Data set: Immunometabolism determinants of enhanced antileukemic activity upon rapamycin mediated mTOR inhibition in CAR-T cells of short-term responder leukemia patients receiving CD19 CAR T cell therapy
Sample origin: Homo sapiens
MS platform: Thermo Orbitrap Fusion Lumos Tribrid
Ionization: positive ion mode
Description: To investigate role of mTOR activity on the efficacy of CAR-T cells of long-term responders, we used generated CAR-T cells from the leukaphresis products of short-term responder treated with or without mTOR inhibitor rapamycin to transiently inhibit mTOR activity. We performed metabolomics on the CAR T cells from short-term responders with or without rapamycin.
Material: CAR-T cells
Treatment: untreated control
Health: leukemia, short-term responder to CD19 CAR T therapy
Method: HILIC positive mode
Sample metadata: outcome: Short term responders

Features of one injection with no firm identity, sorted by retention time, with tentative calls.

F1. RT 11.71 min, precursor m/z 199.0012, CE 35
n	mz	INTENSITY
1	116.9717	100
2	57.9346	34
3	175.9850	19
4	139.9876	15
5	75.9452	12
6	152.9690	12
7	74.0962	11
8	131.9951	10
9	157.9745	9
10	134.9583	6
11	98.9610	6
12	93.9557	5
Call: Likely inorganic or metal-containing ion. Estimated probability 0.80.

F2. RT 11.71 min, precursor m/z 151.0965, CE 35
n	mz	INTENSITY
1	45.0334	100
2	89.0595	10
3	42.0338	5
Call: [M+H]+ of C6H14O4; best candidate, uncertain: Triethylene glycol, OCCOCCOCCO. Estimated probability 0.56.
Peak formulas, by exact mass: 45.0334 = C2H5O+; 89.0595 = C4H9O2+ loss of C2H6O2
Candidates for C6H14O4 [M+H]+, with the chance of each: Triethylene glycol, OCCOCCOCCO (0.56); other (0.44)

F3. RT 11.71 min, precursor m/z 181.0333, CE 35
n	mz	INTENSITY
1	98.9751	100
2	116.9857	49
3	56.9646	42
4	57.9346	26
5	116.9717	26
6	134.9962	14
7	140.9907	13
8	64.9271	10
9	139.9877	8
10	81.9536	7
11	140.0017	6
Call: Likely inorganic or metal-containing ion. Estimated probability 0.80. The spectrum may be mixed.

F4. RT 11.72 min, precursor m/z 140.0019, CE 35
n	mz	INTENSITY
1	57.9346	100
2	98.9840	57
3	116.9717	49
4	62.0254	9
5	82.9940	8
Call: Likely inorganic or metal-containing ion. Estimated probability 0.65.

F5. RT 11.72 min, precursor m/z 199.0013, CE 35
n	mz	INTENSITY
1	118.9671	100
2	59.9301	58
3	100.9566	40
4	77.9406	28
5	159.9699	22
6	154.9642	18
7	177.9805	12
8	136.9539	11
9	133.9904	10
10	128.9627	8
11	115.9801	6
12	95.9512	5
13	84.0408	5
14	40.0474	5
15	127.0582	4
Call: Likely inorganic or metal-containing ion. Estimated probability 0.80.

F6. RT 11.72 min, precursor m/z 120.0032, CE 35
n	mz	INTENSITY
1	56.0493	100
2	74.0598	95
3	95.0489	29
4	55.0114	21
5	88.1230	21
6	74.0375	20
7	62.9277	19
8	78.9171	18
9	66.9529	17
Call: No formula scored well. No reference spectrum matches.

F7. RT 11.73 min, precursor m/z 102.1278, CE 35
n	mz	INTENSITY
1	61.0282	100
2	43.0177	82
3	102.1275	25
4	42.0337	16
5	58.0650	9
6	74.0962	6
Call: The ion is C6H16N+. Much of the strong signal is not assigned to this ion.

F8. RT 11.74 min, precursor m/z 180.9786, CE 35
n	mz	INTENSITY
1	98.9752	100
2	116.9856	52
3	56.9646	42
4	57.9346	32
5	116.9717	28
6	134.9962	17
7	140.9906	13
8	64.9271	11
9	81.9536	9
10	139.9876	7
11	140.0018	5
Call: Likely inorganic or metal-containing ion. Estimated probability 0.80. The spectrum may be mixed.

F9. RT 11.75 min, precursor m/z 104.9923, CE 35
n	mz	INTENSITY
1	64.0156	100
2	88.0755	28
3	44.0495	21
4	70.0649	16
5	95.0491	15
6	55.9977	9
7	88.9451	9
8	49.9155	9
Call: No formula scored well. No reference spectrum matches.

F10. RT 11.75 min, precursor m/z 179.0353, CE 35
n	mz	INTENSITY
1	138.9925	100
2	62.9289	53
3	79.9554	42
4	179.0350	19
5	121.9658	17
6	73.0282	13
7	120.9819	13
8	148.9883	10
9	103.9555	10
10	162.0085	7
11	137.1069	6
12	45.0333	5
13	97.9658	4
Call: Fragments with one fitting formula: 73.0282 C3H5O2+. No formula scored well. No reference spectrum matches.

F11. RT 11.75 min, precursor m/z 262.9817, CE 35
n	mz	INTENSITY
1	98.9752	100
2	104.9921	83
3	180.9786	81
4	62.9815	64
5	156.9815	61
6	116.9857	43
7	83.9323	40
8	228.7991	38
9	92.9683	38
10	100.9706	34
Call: Likely inorganic or metal-containing ion. Estimated probability 0.80.

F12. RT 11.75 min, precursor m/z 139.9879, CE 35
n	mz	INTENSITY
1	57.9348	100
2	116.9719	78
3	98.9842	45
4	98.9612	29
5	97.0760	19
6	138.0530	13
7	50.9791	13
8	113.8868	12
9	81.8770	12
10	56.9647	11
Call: Likely inorganic or metal-containing ion. Estimated probability 0.80. The spectrum may be mixed.

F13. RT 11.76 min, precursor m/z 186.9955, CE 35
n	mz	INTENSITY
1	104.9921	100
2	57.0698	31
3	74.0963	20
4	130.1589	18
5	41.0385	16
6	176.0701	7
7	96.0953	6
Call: No formula scored well. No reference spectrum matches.

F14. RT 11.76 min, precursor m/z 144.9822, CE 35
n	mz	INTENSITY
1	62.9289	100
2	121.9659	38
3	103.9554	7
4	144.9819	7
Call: Likely inorganic or metal-containing ion. Estimated probability 0.80.

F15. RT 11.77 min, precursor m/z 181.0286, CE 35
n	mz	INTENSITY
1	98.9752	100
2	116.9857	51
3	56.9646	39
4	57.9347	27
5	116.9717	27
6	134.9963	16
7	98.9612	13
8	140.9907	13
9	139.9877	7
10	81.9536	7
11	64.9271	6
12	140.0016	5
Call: Likely inorganic or metal-containing ion. Estimated probability 0.80.

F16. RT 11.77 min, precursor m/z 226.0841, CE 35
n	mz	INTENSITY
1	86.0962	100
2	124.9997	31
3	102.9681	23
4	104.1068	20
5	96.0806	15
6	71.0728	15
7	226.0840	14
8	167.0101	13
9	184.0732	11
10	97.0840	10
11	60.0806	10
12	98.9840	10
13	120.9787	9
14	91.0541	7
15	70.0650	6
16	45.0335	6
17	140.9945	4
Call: Tentative composition C7H17NO5P+. Estimated probability 0.75.
Peak formulas, by exact mass: 45.0335 = C2H5O+; 60.0806 = C3H10N+; 70.0650 = C4H8N+; 86.0962 = C5H12N+; 91.0541 = C7H7+; 96.0806 = C6H10N+; 98.9840 = H4O4P+; 104.1068 = C5H14NO+; 124.9997 = C2H6O4P+; 140.9945 = C2H6O5P+ loss of C5H11N; 167.0101 = C4H8O5P+ loss of C3H9N; 184.0732 = C5H15NO4P+ loss of C2H2O; 226.0840 = precursor
Candidates for C7H17NO5P [M]+, with the chance of each: 2-[acetyloxy(hydroxy)phosphoryl]oxyethyl-trimethylazanium, CC(=O)OP(=O)(O)OCC[N+](C)(C)C (0.11); 2-[hydroxy(2-oxoethoxy)phosphoryl]oxyethyl-trimethylazanium, C[N+](C)(C)CCOP(=O)(O)OCC=O (0.08); other (0.81)

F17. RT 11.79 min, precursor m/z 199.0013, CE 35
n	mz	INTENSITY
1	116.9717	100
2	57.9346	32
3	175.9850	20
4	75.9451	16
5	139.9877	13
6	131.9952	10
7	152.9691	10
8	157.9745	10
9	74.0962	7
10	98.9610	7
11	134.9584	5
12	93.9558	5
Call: Likely inorganic or metal-containing ion. Estimated probability 0.80.

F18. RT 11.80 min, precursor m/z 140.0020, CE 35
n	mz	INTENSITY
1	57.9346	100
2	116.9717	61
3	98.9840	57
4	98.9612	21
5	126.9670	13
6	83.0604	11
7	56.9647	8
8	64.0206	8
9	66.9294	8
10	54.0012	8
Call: Likely inorganic or metal-containing ion. Estimated probability 0.80.

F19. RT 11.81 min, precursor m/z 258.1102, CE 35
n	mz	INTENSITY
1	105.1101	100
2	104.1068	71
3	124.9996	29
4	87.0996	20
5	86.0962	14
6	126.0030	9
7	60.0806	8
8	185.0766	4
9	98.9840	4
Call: The ion is C8H21NO6P+. Much of the strong signal is not assigned to this ion.

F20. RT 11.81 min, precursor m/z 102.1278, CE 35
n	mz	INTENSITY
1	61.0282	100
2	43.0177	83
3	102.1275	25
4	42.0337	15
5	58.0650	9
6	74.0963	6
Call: The ion is C6H16N+. Much of the strong signal is not assigned to this ion.

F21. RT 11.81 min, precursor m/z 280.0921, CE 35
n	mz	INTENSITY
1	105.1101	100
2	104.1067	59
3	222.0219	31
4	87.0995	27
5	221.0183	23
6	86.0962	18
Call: The ion is C8H20NNaO6P+. Much of the strong signal is not assigned to this ion.

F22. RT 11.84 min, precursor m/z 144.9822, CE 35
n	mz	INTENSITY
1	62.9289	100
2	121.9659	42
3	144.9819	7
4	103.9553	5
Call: Likely inorganic or metal-containing ion. Estimated probability 0.80.

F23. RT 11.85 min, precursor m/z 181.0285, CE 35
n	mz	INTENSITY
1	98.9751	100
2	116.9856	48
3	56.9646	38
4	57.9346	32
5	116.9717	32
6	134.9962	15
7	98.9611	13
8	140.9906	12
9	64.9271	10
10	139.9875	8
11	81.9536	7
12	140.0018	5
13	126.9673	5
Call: Likely inorganic or metal-containing ion. Estimated probability 0.80.

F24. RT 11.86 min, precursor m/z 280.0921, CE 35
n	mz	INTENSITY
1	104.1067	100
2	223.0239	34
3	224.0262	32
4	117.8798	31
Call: Tentative composition C8H20NNaO6P+. Likely class: Glycerophospholipids. Estimated probability 0.81.
Peak formulas, by exact mass: 104.1067 = C5H14NO+

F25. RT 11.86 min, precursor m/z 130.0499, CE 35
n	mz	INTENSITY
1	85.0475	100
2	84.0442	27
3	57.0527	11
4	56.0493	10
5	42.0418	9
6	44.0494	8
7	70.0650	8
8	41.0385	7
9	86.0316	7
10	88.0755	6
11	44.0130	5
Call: The ion is C5H8NO3+. Much of the strong signal is not assigned to this ion.
